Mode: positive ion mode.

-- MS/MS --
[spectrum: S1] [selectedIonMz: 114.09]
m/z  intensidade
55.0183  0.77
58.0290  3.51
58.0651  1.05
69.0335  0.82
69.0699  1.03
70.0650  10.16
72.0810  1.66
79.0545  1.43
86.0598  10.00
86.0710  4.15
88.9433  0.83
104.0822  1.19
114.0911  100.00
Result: Small ions: 86.0710 C3H8N3+, 86.0598 C4H8NO+, 72.0810 C4H10N+, 70.0650 C4H8N+, 69.0699 C5H9+, 69.0335 C4H5O+, 58.0651 C3H8N+, 58.0290 C2H4NO+, 55.0183 C3H3O+. Commonly read as 70.0650 (proline immonium), though other structures fit. RT 4.7 min.

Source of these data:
Species: Homo sapiens
Acquired on: Q Exactive
Study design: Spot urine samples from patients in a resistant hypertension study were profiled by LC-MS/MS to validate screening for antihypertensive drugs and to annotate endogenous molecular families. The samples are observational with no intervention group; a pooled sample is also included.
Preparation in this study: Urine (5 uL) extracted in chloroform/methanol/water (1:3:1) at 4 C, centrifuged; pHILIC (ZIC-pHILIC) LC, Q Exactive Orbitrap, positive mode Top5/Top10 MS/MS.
Extract: chloroform/methanol/water (1:3:1)
Smoking: NonSmoker
Method: pHILIC, Q Exactive, positive mode MS/MS
Material: urine
Clinical group: resistant hypertension patients
Data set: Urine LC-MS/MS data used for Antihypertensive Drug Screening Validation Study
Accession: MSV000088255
